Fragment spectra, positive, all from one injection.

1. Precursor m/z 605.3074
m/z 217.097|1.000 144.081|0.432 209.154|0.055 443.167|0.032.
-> Low-mass fragments fit 144.081 C10H10N+. Ranked ion formulas (unconfirmed): C31H45N2O10+, score 0.10. It comes off at 233 s.

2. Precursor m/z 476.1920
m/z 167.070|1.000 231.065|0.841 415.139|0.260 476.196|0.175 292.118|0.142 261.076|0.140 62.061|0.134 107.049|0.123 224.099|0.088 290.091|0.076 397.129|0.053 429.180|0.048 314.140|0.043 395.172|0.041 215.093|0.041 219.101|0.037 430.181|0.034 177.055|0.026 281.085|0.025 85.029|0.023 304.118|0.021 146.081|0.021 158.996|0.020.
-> Likely formula C24H29NO9 ([M+H]+, ion C24H30NO9+). It comes off at 257 s.
Peak formulas, by exact mass: 476.196 = precursor; 415.139 = C22H23O8+ (loss of C2H7NO); 397.129 = C22H21O7+ (loss of C2H9NO2); 395.172 = C20H27O8+ (loss of C4H3NO); 314.140 = C18H20NO4+; 292.118 = C15H18NO5+; 261.076 = C14H13O5+; 231.065 = C13H11O4+; 167.070 = C9H11O3+; 107.049 = C7H7O+; 62.061 = C2H8NO+

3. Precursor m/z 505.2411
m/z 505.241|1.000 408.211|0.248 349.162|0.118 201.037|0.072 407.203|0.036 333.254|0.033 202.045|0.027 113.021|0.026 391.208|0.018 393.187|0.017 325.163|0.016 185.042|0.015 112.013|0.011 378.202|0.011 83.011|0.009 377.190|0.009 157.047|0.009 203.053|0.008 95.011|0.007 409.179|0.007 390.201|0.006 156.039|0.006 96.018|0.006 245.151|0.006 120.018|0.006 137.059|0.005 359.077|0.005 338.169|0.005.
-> Likely formula C25H38O9 ([M+Na]+, ion C25H38NaO9+). It comes off at 289 s.
Peak formulas, by exact mass: 505.241 = precursor; 408.211 = C20H33NaO7+•; 391.208 = C20H32NaO6+; 349.162 = C17H26NaO6+; 325.163 = C15H26NaO6+; 201.037 = C6H10NaO6+; 185.042 = C6H10NaO5+; 113.021 = C3H6NaO3+

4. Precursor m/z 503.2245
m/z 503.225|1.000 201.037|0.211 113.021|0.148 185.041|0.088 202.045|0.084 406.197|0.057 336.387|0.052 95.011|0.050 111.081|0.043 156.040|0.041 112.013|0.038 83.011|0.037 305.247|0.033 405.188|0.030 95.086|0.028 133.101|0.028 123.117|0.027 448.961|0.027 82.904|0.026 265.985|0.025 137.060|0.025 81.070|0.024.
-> Ion formula probably C25H36NaO9+. It comes off at 315 s.
Peak formulas, by exact mass: 503.225 = precursor; 406.197 = C20H31NaO7+•; 405.188 = C20H30NaO7+ (loss of C5H6O2); 201.037 = C6H10NaO6+; 137.060 = C8H9O2+; 133.101 = C10H13+; 123.117 = C9H15+; 113.021 = C3H6NaO3+; 111.081 = C7H11O+; 95.086 = C7H11+; 95.011 = C3H4NaO2+; 83.011 = C2H4NaO2+; 81.070 = C6H9+

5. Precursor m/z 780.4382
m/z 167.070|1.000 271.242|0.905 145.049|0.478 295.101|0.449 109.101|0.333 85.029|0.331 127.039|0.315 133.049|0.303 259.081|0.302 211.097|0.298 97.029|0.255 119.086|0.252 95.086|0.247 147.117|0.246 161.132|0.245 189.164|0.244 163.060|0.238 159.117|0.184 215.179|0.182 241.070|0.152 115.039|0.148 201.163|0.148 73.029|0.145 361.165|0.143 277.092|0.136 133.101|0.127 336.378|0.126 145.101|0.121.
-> Ion formula probably C37H66NO16+. It comes off at 317 s.
Peak formulas, by exact mass: 361.165 = C20H25O6+; 295.101 = C21H13NO+•; 277.092 = C11H17O8+; 271.242 = C20H31+; 259.081 = C11H15O7+; 215.179 = C16H23+; 211.097 = C11H15O4+; 189.164 = C14H21+; 167.070 = C9H11O3+; 163.060 = C6H11O5+; 161.132 = C12H17+; 159.117 = C12H15+; 147.117 = C11H15+; 145.101 = C11H13+; 145.049 = C6H9O4+; 133.101 = C10H13+; 133.049 = C5H9O4+; 127.039 = C6H7O3+; 119.086 = C9H11+; 115.039 = C5H7O3+; 109.101 = C8H13+; 97.029 = C5H5O2+; 95.086 = C7H11+; 85.029 = C4H5O2+; 73.029 = C3H5O2+

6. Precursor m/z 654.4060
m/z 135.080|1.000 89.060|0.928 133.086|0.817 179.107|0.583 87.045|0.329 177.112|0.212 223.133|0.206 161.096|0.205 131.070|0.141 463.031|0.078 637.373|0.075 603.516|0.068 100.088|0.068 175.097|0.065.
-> Ion formula probably C31H60NO13+. It comes off at 388 s.
Peak formulas, by exact mass: 223.133 = C13H19O3+; 179.107 = C11H15O2+; 177.112 = C8H17O4+; 175.097 = C8H15O4+; 161.096 = C11H13O+; 135.080 = C9H11O+; 133.086 = C6H13O3+; 131.070 = C6H11O3+; 89.060 = C4H9O2+; 87.045 = C4H7O2+

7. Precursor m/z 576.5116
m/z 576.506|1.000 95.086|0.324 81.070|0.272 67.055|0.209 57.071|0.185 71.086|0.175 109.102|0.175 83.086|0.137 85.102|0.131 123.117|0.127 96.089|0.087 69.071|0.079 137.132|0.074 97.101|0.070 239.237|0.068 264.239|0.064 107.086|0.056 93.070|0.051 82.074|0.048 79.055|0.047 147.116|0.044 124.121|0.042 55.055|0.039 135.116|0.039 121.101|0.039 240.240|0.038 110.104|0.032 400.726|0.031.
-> Low-mass fragments fit 147.116 C11H15+, 137.132 C10H17+, 123.117 C9H15+, 121.101 C9H13+, 109.102 C8H13+, 107.086 C8H11+, 97.101 C7H13+, 95.086 C7H11+, 93.070 C7H9+, 85.102 C6H13+, 83.086 C6H11+, 81.070 C6H9+, 79.055 C6H7+, 71.086 C5H11+, 69.071 C5H9+, 67.055 C5H7+, 57.071 C4H9+, 55.055 C4H7+. Ranked ion formulas (unconfirmed): C40H66NO+, score 0.34. It comes off at 409 s.

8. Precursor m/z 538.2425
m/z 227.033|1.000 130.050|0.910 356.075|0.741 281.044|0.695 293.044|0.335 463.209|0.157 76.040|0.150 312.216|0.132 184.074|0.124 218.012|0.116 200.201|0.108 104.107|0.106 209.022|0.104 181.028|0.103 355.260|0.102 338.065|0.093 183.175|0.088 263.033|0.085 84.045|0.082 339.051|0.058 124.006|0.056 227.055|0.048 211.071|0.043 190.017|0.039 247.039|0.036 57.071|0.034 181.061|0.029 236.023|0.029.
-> Low-mass fragments fit 130.050 C5H8NO3+, 104.107 C5H14NO+, 84.045 C4H6NO+, 76.040 C2H6NO2+. It comes off at 415 s.

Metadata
Sample origin: Pithecellobium unguis-cati
MS platform: Orbitrap Fusion
Study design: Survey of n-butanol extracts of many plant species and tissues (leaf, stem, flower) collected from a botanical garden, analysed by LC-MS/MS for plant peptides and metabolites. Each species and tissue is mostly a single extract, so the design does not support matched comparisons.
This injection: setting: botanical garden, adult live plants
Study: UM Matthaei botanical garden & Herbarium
Keywords: Plant peptides
MassIVE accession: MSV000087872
